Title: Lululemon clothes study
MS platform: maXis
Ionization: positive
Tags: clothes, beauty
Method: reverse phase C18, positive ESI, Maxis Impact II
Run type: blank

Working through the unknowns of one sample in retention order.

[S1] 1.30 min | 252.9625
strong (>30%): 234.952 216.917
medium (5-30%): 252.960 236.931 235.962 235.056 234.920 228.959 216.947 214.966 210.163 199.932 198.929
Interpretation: Reads as inorganic or metal-containing ion. A better scan would help confirm this. (p = 0.78)

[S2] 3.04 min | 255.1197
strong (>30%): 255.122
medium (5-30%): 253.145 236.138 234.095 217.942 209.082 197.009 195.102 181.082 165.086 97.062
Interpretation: Best ion formula, uncertain: C11H20NaO5+. Another ion of the same compound would help confirm this.

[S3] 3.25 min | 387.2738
strong (>30%): 205.131 [C10H18N2NaO+]
medium (5-30%): 385.262 385.211 385.159 379.428 372.125 371.890 371.253 371.207 370.877 368.889 352.865 350.811 334.853 314.852 312.869 298.841 287.069 285.159 [C15H22N2NaO2+] 283.058 282.184 [C17H25NNaO+] 274.892 255.091 236.928 231.100 223.144 206.131 206.098 [C15H12N+] 205.966 205.818 204.964 204.118 181.050 162.131 152.083 [C7H10N3O+] 151.038
Interpretation: Best ion formula, uncertain: C20H36N4NaO2+. A better scan would help confirm this. (p = 0.75)

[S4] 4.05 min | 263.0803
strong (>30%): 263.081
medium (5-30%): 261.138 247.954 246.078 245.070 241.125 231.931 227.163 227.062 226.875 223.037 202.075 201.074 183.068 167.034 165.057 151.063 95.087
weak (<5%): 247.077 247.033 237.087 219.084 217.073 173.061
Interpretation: Neutral losses: H2O to 245.070. Small ions: 95.087 C7H11+.

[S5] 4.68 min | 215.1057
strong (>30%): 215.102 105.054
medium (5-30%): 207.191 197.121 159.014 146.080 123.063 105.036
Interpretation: Unknown.

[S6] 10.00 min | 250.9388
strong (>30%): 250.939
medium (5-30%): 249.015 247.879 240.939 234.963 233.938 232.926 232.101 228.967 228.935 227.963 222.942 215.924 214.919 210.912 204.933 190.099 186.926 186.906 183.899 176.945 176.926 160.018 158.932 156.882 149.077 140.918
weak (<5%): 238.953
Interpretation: Reads as inorganic or metal-containing ion. A better scan would help confirm this. (p = 0.75)

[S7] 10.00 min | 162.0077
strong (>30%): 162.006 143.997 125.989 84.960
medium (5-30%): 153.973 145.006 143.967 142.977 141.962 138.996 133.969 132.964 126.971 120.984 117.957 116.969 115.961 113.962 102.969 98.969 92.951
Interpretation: Reads as inorganic or metal-containing ion. (p = 0.80)
